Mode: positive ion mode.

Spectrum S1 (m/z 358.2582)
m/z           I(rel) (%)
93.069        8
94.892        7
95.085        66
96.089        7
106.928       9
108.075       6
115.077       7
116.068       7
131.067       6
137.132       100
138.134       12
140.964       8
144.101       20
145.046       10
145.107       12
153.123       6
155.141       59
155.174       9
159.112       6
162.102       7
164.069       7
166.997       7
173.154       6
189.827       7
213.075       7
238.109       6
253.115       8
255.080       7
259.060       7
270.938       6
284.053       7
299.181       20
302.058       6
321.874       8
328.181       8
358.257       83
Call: Best ion formula, uncertain: C19H36NO5+. Estimated probability 0.76. Eluted at 360 s.
Assigned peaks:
  m/z 93.069 C7H9+
  m/z 95.085 C7H11+
  m/z 137.132 C10H17+
  m/z 144.101 C7H14NO2+
  m/z 173.154 C10H21O2+
  m/z 358.257 C19H36NO5+ (precursor)

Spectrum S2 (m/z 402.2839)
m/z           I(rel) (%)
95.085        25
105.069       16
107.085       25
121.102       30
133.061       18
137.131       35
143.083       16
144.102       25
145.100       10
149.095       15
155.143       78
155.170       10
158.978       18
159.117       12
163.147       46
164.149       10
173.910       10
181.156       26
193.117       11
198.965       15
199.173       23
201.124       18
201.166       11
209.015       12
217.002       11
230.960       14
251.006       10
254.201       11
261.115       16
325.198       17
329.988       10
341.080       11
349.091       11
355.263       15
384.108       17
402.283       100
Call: Composition C21H40NO6+; not identified further. A better scan would help confirm this. Eluted at 359 s.

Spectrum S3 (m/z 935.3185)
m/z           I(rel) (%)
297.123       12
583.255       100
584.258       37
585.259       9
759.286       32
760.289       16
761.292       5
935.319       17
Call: Best ion formula, uncertain: C45H51N4O18+. Eluted at 357 s.

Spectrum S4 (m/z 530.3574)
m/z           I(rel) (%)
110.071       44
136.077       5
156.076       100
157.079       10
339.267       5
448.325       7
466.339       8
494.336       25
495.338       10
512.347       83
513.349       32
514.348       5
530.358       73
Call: [M+H]+ of C30H47N3O5; probably His-DCA, CC(CCC(=O)NC(Cc1cnc[nH]1)C(=O)O)C1CCC2C3CCC4CC(O)CCC4(C)C3CC(O)C12C or a near isomer. Likely class: Steroids and steroid derivatives. Estimated probability 0.74. Eluted at 371 s.
Assigned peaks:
  m/z 110.071 C5H8N3+
  m/z 156.076 C6H10N3O2+
  m/z 339.267 C24H35O+
  m/z 494.336 C30H44N3O3+ loss of 2 H2O
  m/z 512.347 C30H46N3O4+ loss of H2O
  m/z 530.358 C30H48N3O5+ (precursor)

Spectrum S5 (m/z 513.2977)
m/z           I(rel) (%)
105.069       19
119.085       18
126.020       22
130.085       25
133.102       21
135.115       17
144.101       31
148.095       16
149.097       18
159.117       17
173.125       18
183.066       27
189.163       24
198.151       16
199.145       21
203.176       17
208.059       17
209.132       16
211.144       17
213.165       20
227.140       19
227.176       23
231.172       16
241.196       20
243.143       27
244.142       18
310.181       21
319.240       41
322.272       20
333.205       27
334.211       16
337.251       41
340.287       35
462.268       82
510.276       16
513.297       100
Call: Small ions: 159.117 C12H15+, 119.085 C9H11+. Formula: undetermined. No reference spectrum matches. Eluted at 372 s.

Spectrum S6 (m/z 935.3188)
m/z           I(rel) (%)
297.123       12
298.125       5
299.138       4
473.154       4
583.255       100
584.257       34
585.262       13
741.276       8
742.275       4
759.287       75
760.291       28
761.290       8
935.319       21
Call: Best ion formula, uncertain: C45H51N4O18+. Estimated probability 0.54. Eluted at 358 s.
Assigned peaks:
  m/z 297.123 C17H17N2O3+
  m/z 299.138 C17H19N2O3+
  m/z 742.275 C43H40N3O9+
  m/z 759.287 C39H43N4O12+
  m/z 935.319 C45H51N4O18+ (precursor)

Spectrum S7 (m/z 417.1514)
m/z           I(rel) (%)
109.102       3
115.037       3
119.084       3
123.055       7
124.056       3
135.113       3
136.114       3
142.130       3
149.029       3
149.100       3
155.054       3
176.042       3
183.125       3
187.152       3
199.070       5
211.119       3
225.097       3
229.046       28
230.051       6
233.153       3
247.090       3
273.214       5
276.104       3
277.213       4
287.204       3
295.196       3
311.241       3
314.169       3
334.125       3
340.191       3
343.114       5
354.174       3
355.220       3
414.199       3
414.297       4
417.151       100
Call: Small ions: 109.102 C8H13+. Formula: undetermined. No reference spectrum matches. Eluted at 366 s.

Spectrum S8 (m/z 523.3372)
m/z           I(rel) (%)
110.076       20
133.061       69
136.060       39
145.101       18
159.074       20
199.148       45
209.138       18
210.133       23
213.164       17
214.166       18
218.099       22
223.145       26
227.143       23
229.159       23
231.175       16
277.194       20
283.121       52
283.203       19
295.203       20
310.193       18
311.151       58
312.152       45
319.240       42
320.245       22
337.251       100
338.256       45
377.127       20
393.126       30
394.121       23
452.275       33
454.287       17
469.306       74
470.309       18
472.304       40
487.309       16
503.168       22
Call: Composition C28H47N2O7+; not identified further. Likely class: Steroids and steroid derivatives. Estimated probability 0.99. Eluted at 364 s.
Assigned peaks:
  m/z 133.061 C4H9N2O3+
  m/z 136.060 C4H10NO4+
  m/z 145.101 C11H13+
  m/z 199.148 C15H19+
  m/z 209.138 C9H21O5+
  m/z 210.133 C8H20NO5+
  m/z 213.164 C16H21+
  m/z 223.145 C12H19N2O2+
  m/z 227.143 C16H19O+
  m/z 229.159 C16H21O+
  m/z 277.194 C21H25+
  m/z 283.121 C20H15N2+
  m/z 283.203 C15H27N2O3+
  m/z 295.203 C16H27N2O3+
  m/z 320.245 C19H32N2O2+•
  m/z 452.275 C25H40O7+•
  m/z 469.306 C28H41N2O4+ loss of 3 H2O

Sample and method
The study covers: Homo sapiens, Rattus norvegicus
Instrument: maXis
Preparation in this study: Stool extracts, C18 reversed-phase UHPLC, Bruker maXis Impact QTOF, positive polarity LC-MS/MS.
Material: stool
Method: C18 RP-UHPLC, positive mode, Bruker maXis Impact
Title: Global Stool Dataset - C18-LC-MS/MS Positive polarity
Keywords: Stool
Repository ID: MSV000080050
